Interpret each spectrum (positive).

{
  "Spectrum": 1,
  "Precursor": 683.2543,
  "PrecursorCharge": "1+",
  "peak_list": [[69.0707,59,"C5H9+"],[83.0497,75,"C5H7O+"],[97.0651,212,"C6H9O+"],[99.0445,142,"C5H7O2+"],[109.0651,43,"C7H9O+"],[121.0648,93,"C8H9O+"],[125.0597,431,"C7H9O2+"],[127.0391,999],[137.0597,58,"C8H9O2+"],[143.0702,298,"C7H11O3+"],[145.1015,180,"C11H13+"],[159.1168,93,"C12H15+"],[163.1121,93,"C11H15O+"],[173.0959,385,"C12H13O+"],[187.0596,45,"C8H11O5+"],[187.1116,451,"C13H15O+"],[191.1060,143,"C12H15O2+"],[205.1224,382,"C13H17O2+"],[215.1065,484,"C14H15O2+"],[233.1171,277,"C14H17O3+"],[251.1284,66,"C14H19O4+"]]
}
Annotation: Best ion formula, uncertain: C32H43O16+. Estimated probability 0.81. Eluted at 5.6 min.

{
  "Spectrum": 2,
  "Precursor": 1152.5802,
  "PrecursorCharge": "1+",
  "peak_list": [[85.0289,699,"C4H5O2+"],[97.0289,188,"C5H5O2+"],[109.0287,79,"C6H5O2+"],[113.0236,102,"C5H5O3+"],[127.0391,659],[145.0494,999,"C6H9O4+"],[163.0598,422,"C6H11O5+"],[175.1476,88,"C13H19+"],[187.1474,66,"C14H19+"],[189.1638,73,"C14H21+"],[203.1796,92,"C15H23+"],[221.1527,134,"C14H21O2+"],[271.0835,62],[289.0917,72,"C12H17O8+"],[325.1131,194,"C12H21O10+"],[377.3196,82,"C28H41+"],[395.3294,195],[423.3245,759,"C29H43O2+"],[441.3374,424,"C29H45O3+"],[451.3175,74],[469.3313,253,"C30H45O4+"],[553.3532,65]]
}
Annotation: Ion C54H90NO25+, likely [M+NH4]+ of C54H86O25; structure open. Class: Prenol lipids. Estimated probability 0.98. Eluted at 5.6 min.
Chance of each structure for C54H86O25 [M+NH4]+: CC1(C)CCC2(C(=O)OC3OC(COC4OC(CO)C(O)C(O)C4O)C(O)C(O)C3OC3OC(CO)C(O)C(O)C3O)CCC3(C)C(=CCC4C5(C)CCC(O)C(C)(C(=O)OC6OC(CO)C(O)C(O)C6O)C5CCC43C)C2C1 (11%); Glanduloside A, CC1(C)CCC2(C(=O)OC3OC(COC4OC(CO)C(O)C(O)C4O)C(O)C(OC4OC(CO)C(O)C(O)C4O)C3O)CCC3(C)C(=CCC4C5(C)CCC(O)C(C)(C(=O)OC6OC(CO)C(O)C(O)C6O)C5CCC43C)C2C1 (10%); CC1(C)CCC2(C(=O)OC3OC(COC4OC(CO)C(O)C(O)C4OC4OC(CO)C(O)C(O)C4O)C(O)C(O)C3O)CCC3(C)C(=CCC4C5(C)CCC(OC6OC(CO)C(O)C(O)C6O)C(C)(C(=O)O)C5CCC43C)C2C1 (9%); vaccaroid A, CC1(C)CCC2(C(=O)OC3OC(COC4OC(CO)C(O)C(O)C4OC4OC(CO)C(O)C(O)C4O)C(O)C(OC4OC(CO)C(O)C(O)C4O)C3O)CCC3(C)C(=CCC4C5(C)CCC(O)C(C)(C(=O)O)C5CCC43C)C2C1 (3%); none of these (67%)

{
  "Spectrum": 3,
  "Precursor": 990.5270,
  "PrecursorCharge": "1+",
  "peak_list": [[85.0289,742,"C4H5O2+"],[97.0287,188,"C5H5O2+"],[109.0287,46,"C6H5O2+"],[127.0390,342],[145.0495,999,"C6H9O4+"],[163.0599,428,"C6H11O5+"],[163.1480,47,"C12H19+"],[175.1481,54,"C13H19+"],[177.1634,65,"C13H21+"],[187.1483,52,"C14H19+"],[189.1633,101,"C14H21+"],[191.1792,46,"C14H23+"],[203.1794,273,"C15H23+"],[221.1537,44,"C14H21O2+"],[235.1687,113,"C15H23O2+"],[325.1122,225,"C12H21O10+"],[405.3160,63,"C29H41O+"],[423.3255,360,"C29H43O2+"],[441.3358,556,"C29H45O3+"],[451.3201,94,"C30H43O3+"],[469.3315,483,"C30H45O4+"],[487.3391,66]]
}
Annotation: Tentatively CC1(C)CCC2(C(=O)OC3OC(COC4OC(CO)C(O)C(O)C4O)C(O)C(O)C3O)CCC3(C)C(=CCC4C5(C)CCC(OC6OC(CO)C(O)C(O)C6O)C(C)(C(=O)O)C5CCC43C)C2C1 or a related isomer (C48H76O20, [M+NH4]+). Estimated probability 0.52. Eluted at 5.7 min.
Chance of each structure for C48H76O20 [M+NH4]+: CC1(C)CCC2(C(=O)OC3OC(COC4OC(CO)C(O)C(O)C4O)C(O)C(O)C3O)CCC3(C)C(=CCC4C5(C)CCC(OC6OC(CO)C(O)C(O)C6O)C(C)(C(=O)O)C5CCC43C)C2C1 (9%); CC1(C)CCC2(C(=O)OC3OC(COC4OC(CO)C(O)C(O)C4O)C(O)C(OC4OC(CO)C(O)C(O)C4O)C3O)CCC3(C)C(=CCC4C5(C)CCC(O)C(C)(C(=O)O)C5CCC43C)C2C1 (8%); none of these (83%)

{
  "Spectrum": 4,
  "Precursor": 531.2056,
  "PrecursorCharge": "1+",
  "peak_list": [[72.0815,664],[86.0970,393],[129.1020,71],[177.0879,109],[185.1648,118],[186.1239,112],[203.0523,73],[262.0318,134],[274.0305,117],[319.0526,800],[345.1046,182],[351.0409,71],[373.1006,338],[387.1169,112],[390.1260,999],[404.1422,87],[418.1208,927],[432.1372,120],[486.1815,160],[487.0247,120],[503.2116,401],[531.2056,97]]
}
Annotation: Losses from the precursor: CO to 503.2116. Low-mass fragments fit 129.1020 C6H13N2O+. Eluted at 5.7 min.

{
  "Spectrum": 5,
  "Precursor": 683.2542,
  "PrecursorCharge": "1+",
  "peak_list": [[69.0706,67,"C5H9+"],[97.0651,176,"C6H9O+"],[99.0445,127,"C5H7O2+"],[105.0700,64,"C8H9+"],[121.0649,112,"C8H9O+"],[125.0595,346,"C7H9O2+"],[127.0390,999],[137.0602,65,"C8H9O2+"],[143.0702,243,"C7H11O3+"],[145.1008,210,"C11H13+"],[163.1123,75,"C11H15O+"],[173.0961,359,"C12H13O+"],[186.7743,47],[187.1112,403,"C13H15O+"],[191.1063,182,"C12H15O2+"],[205.1225,306,"C13H17O2+"],[215.1064,516,"C14H15O2+"],[233.1171,289,"C14H17O3+"],[251.1272,64,"C14H19O4+"],[295.1042,49],[478.8452,58],[561.9766,56]]
}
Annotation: Best ion formula, uncertain: C32H43O16+. Estimated probability 0.81. Eluted at 5.7 min.

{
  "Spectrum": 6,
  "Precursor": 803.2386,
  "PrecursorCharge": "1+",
  "peak_list": [[127.0390,203],[131.0492,79,"C9H7O+"],[161.0596,337,"C10H9O2+"],[162.0674,999,"C10H10O2+•"],[163.0389,356,"C9H7O3+"],[163.0753,168,"C10H11O2+"],[177.0548,64,"C10H9O3+"],[191.0337,449,"C10H7O4+"],[321.0756,525,"C19H13O5+"],[341.1017,87,"C19H17O6+"],[353.1015,777,"C20H17O6+"],[371.1123,429,"C20H19O7+"]]
}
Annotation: Best ion formula, uncertain: C38H43O19+. This ion alone may not settle the call. Estimated probability 0.61. Eluted at 5.7 min.

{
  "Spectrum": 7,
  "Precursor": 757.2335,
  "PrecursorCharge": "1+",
  "peak_list": [[107.0494,120,"C7H7O+"],[127.0391,103],[201.0545,112,"C12H9O3+"],[257.0591,70],[265.0857,63,"C17H13O3+"],[289.0856,299,"C19H13O3+"],[295.0962,446],[307.0960,999],[325.1068,222]]
}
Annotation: Best ion formula, uncertain: C36H38N4NaO13+. This ion alone may not settle the call. Estimated probability 0.71. Eluted at 5.7 min.

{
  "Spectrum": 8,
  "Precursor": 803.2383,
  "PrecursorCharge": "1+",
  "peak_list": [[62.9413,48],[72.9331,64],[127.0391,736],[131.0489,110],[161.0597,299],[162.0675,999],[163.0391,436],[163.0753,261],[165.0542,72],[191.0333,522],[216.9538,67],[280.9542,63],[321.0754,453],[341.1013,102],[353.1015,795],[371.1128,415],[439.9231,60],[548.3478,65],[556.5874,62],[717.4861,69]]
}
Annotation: Low-mass fragments fit 131.0489 C9H7O+. Eluted at 5.7 min.

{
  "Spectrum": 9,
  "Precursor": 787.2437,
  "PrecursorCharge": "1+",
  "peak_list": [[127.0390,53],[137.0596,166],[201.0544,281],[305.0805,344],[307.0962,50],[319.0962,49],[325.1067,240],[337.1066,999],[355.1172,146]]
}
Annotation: Low-mass fragments fit 137.0596 C8H9O2+. Eluted at 5.7 min.

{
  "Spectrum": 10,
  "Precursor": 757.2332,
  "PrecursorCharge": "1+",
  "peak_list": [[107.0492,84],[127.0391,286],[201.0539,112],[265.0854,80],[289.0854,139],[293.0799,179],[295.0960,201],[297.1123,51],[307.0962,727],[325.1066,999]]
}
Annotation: Low-mass fragments fit 107.0492 C7H7O+. Eluted at 5.7 min.

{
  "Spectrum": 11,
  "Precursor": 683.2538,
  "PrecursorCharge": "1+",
  "peak_list": [[69.0705,111,"C5H9+"],[83.0496,94,"C5H7O+"],[97.0651,531,"C6H9O+"],[99.0443,265,"C5H7O2+"],[105.0700,92,"C8H9+"],[121.0649,140,"C8H9O+"],[125.0597,871,"C7H9O2+"],[127.0390,999],[137.0595,114,"C8H9O2+"],[143.0702,657,"C7H11O3+"],[145.1010,345,"C11H13+"],[151.0753,85,"C9H11O2+"],[159.1166,157,"C12H15+"],[163.1115,165,"C11H15O+"],[173.0960,697,"C12H13O+"],[187.1116,806,"C13H15O+"],[191.1065,312,"C12H15O2+"],[197.0954,84,"C14H13O+"],[205.1221,819,"C13H17O2+"],[215.1064,990,"C14H15O2+"],[233.1170,582,"C14H17O3+"],[251.1281,149,"C14H19O4+"]]
}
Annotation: Best ion formula, uncertain: C32H43O16+. Estimated probability 0.81. Eluted at 5.7 min.

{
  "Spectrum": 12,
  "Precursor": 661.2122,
  "peak_list": [[137.0597,134,"C8H9O2+"],[201.0545,208,"C12H9O3+"],[305.0805,238,"C19H13O4+"],[325.1068,201,"C19H17O5+"],[337.1066,999,"C20H17O5+"],[355.1172,205,"C20H19O6+"]]
}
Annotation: Best ion formula, uncertain: C32H37O15+. Estimated probability 0.85. Eluted at 5.7 min.

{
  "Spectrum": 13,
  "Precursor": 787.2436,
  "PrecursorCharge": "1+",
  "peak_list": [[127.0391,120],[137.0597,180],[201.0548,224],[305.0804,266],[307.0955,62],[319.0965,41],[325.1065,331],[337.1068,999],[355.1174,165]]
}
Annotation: Low-mass fragments fit 137.0597 C8H9O2+. Eluted at 5.7 min.

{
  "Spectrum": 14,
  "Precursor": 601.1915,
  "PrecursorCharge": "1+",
  "peak_list": [[55.9769,44],[107.0495,163,"C7H7O+"],[120.0028,50],[171.0439,53,"C11H7O2+"],[249.0902,84,"C17H13O2+"],[259.0757,208,"C18H11O2+"],[265.0855,203,"C17H13O3+"],[277.0860,999,"C18H13O3+"],[295.0963,905,"C18H15O4+"]]
}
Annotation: Best ion formula, uncertain: C30H33O13+. Estimated probability 0.51. Eluted at 5.8 min.

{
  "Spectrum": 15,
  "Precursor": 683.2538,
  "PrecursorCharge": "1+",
  "peak_list": [[83.0497,65,"C5H7O+"],[97.0653,144,"C6H9O+"],[99.0442,83,"C5H7O2+"],[103.0394,49,"C4H7O3+"],[121.0653,83,"C8H9O+"],[125.0597,369,"C7H9O2+"],[127.0390,999],[143.0701,295,"C7H11O3+"],[145.0496,74,"C6H9O4+"],[145.1012,166,"C11H13+"],[159.1163,69,"C12H15+"],[163.0613,52],[163.0744,49,"C10H11O2+"],[163.1115,53,"C11H15O+"],[173.0962,260,"C12H13O+"],[187.1115,400,"C13H15O+"],[191.1072,116,"C12H15O2+"],[197.0962,50,"C14H13O+"],[205.1223,239,"C13H17O2+"],[215.1061,385,"C14H15O2+"],[233.1174,227,"C14H17O3+"],[665.0842,53]]
}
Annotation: Best ion formula, uncertain: C32H43O16+. Estimated probability 0.81. Eluted at 5.8 min.

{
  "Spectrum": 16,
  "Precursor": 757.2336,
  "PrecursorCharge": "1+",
  "peak_list": [[107.0494,56,"C7H7O+"],[127.0389,71],[137.0595,67,"C8H9O2+"],[171.0437,47,"C11H7O2+"],[201.0543,59,"C12H9O3+"],[247.0749,40,"C17H11O2+"],[257.0597,43],[265.0849,43],[275.0695,81,"C18H11O3+"],[279.1005,43],[289.0857,186,"C19H13O3+"],[295.0960,287],[307.0961,999],[325.1068,440]]
}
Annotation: Best ion formula, uncertain: C36H38N4NaO13+. This ion alone may not settle the call. Estimated probability 0.66. Eluted at 5.8 min.

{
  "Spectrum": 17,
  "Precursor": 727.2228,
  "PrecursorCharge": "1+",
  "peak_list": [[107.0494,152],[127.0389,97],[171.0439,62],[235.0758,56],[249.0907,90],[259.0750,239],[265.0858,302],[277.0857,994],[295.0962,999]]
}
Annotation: Formula candidates: C36H39O16+ 0.90. Top candidate: [M+H]+ of C36H38O16. Assuming C36H39O16+: main product ions: 295.0962 C18H15O4+, 277.0857 C18H13O3+, 265.0858 C17H13O3+, 259.0750 C18H11O2+, 249.0907 C17H13O2+, 235.0758 C16H11O2+, 171.0439 C11H7O2+, 107.0494 C7H7O+. Eluted at 5.8 min.

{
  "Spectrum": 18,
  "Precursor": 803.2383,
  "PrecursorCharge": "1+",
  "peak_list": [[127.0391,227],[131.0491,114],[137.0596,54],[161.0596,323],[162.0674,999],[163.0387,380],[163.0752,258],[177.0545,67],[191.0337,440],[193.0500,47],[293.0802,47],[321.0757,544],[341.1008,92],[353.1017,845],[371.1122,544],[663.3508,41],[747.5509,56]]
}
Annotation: Low-mass fragments fit 137.0596 C8H9O2+. Eluted at 5.8 min.

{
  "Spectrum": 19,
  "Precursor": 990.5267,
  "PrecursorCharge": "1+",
  "peak_list": [[85.0289,417,"C4H5O2+"],[97.0288,97,"C5H5O2+"],[99.0444,70,"C5H7O2+"],[113.0232,78,"C5H5O3+"],[127.0391,386],[145.0494,401,"C6H9O4+"],[163.0598,107,"C6H11O5+"],[175.1476,100,"C13H19+"],[187.1481,90,"C14H19+"],[189.1630,101,"C14H21+"],[191.1427,111,"C13H19O+"],[203.1792,174,"C15H23+"],[221.1534,118,"C14H21O2+"],[235.1676,99],[249.1852,97,"C16H25O2+"],[395.3323,310],[423.3250,999,"C29H43O2+"],[441.3361,548,"C29H45O3+"],[451.3196,119,"C30H43O3+"],[469.3285,296],[571.3657,79],[599.3557,79]]
}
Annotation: Tentatively CC1(C)CCC2(C(=O)OC3OC(COC4OC(CO)C(O)C(O)C4O)C(O)C(O)C3O)CCC3(C)C(=CCC4C5(C)CCC(OC6OC(CO)C(O)C(O)C6O)C(C)(C(=O)O)C5CCC43C)C2C1 or a related isomer (C48H76O20, [M+NH4]+). Estimated probability 0.52. Eluted at 5.8 min.
Chance of each structure for C48H76O20 [M+NH4]+: CC1(C)CCC2(C(=O)OC3OC(COC4OC(CO)C(O)C(O)C4O)C(O)C(O)C3O)CCC3(C)C(=CCC4C5(C)CCC(OC6OC(CO)C(O)C(O)C6O)C(C)(C(=O)O)C5CCC43C)C2C1 (9%); CC1(C)CCC2(C(=O)OC3OC(COC4OC(CO)C(O)C(O)C4O)C(O)C(OC4OC(CO)C(O)C(O)C4O)C3O)CCC3(C)C(=CCC4C5(C)CCC(O)C(C)(C(=O)O)C5CCC43C)C2C1 (8%); none of these (83%)

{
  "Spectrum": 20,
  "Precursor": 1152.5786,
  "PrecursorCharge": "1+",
  "peak_list": [[85.0289,477,"C4H5O2+"],[97.0288,124,"C5H5O2+"],[127.0390,276],[145.0494,999,"C6H9O4+"],[163.0599,471,"C6H11O5+"],[289.0914,72,"C12H17O8+"],[325.1127,456,"C12H21O10+"],[395.3307,128,"C28H43O+"],[423.3256,162,"C29H43O2+"],[441.3361,281,"C29H45O3+"],[469.3313,86,"C30H45O4+"]]
}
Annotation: Ion C54H90NO25+, likely [M+NH4]+ of C54H86O25; structure open. Class: Prenol lipids. Estimated probability 0.99. Eluted at 5.8 min.
Chance of each structure for C54H86O25 [M+NH4]+: CC1(C)CCC2(C(=O)OC3OC(COC4OC(CO)C(O)C(O)C4O)C(O)C(O)C3OC3OC(CO)C(O)C(O)C3O)CCC3(C)C(=CCC4C5(C)CCC(O)C(C)(C(=O)OC6OC(CO)C(O)C(O)C6O)C5CCC43C)C2C1 (11%); Glanduloside A, CC1(C)CCC2(C(=O)OC3OC(COC4OC(CO)C(O)C(O)C4O)C(O)C(OC4OC(CO)C(O)C(O)C4O)C3O)CCC3(C)C(=CCC4C5(C)CCC(O)C(C)(C(=O)OC6OC(CO)C(O)C(O)C6O)C5CCC43C)C2C1 (10%); CC1(C)CCC2(C(=O)OC3OC(COC4OC(CO)C(O)C(O)C4OC4OC(CO)C(O)C(O)C4O)C(O)C(O)C3O)CCC3(C)C(=CCC4C5(C)CCC(OC6OC(CO)C(O)C(O)C6O)C(C)(C(=O)O)C5CCC43C)C2C1 (9%); vaccaroid A, CC1(C)CCC2(C(=O)OC3OC(COC4OC(CO)C(O)C(O)C4OC4OC(CO)C(O)C(O)C4O)C(O)C(OC4OC(CO)C(O)C(O)C4O)C3O)CCC3(C)C(=CCC4C5(C)CCC(O)C(C)(C(=O)O)C5CCC43C)C2C1 (3%); none of these (67%)

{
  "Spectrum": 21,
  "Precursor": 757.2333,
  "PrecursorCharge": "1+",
  "peak_list": [[127.0390,73],[137.0596,141,"C8H9O2+"],[162.0675,60],[171.0440,99,"C11H7O2+"],[247.0754,67,"C17H11O2+"],[275.0699,135,"C18H11O3+"],[279.1007,45,"C18H15O3+"],[289.0859,68,"C19H13O3+"],[295.0961,202],[307.0961,999],[325.1067,748]]
}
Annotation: Best ion formula, uncertain: C36H38N4NaO13+. This ion alone may not settle the call. Estimated probability 0.69. Eluted at 5.8 min.

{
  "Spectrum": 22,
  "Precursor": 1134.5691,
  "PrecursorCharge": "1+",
  "peak_list": [[85.0289,435,"C4H5O2+"],[97.0286,112,"C5H5O2+"],[99.0445,43,"C5H7O2+"],[103.0393,361,"C4H7O3+"],[109.0286,67,"C6H5O2+"],[127.0390,960],[145.0494,972,"C6H9O4+"],[163.0600,999,"C6H11O5+"],[187.0602,112,"C8H11O5+"],[203.1800,64,"C15H23+"],[205.0706,83,"C8H13O6+"],[253.0700,56,"C12H13O6+"],[271.0808,352,"C12H15O7+"],[289.0909,341,"C12H17O8+"],[307.1017,750,"C12H19O9+"],[433.1332,51,"C18H25O12+"],[441.3351,120,"C29H45O3+"],[451.1458,59,"C18H27O13+"],[469.1525,45],[469.3319,51,"C30H45O4+"]]
}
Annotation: Tentatively CC1(C)CCC2(C(=O)OC3OC(COC4OC(CO)C(O)C(O)C4O)C(O)C(OC4OC(COC(=O)CC(C)(O)CC(=O)O)C(O)C(O)C4O)C3O)CCC3(C)C(=CCC4C5(C)CCC(O)C(C)(C(=O)O)C5CCC43C)C2C1 or a related isomer (C54H84O24, [M+NH4]+). Class: Organooxygen compounds. Estimated probability 0.52. Eluted at 5.8 min.
Chance of each structure for C54H84O24 [M+NH4]+: CC1(C)CCC2(C(=O)OC3OC(COC4OC(CO)C(O)C(O)C4O)C(O)C(OC4OC(COC(=O)CC(C)(O)CC(=O)O)C(O)C(O)C4O)C3O)CCC3(C)C(=CCC4C5(C)CCC(O)C(C)(C(=O)O)C5CCC43C)C2C1 (17%); CC1(C)CCC2(C(=O)OC3OC(COC4OC(COC(=O)CC(C)(O)CC(=O)O)C(O)C(O)C4O)C(O)C(OC4OC(CO)C(O)C(O)C4O)C3O)CCC3(C)C(=CCC4C5(C)CCC(O)C(C)(C(=O)O)C5CCC43C)C2C1 (6%); CC1(C)CCC2(C(=O)OC3OC(COC4OC(COC(=O)CC(C)(O)CC(=O)O)C(O)C(O)C4O)C(O)C(O)C3O)CCC3(C)C(=CCC4C5(C)CCC(OC6OC(CO)C(O)C(O)C6O)C(C)(C(=O)O)C5CCC43C)C2C1 (4%); none of these (73%)

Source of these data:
Sample origin: Saponaria officinalis
MS platform: Orbitrap Fusion
Study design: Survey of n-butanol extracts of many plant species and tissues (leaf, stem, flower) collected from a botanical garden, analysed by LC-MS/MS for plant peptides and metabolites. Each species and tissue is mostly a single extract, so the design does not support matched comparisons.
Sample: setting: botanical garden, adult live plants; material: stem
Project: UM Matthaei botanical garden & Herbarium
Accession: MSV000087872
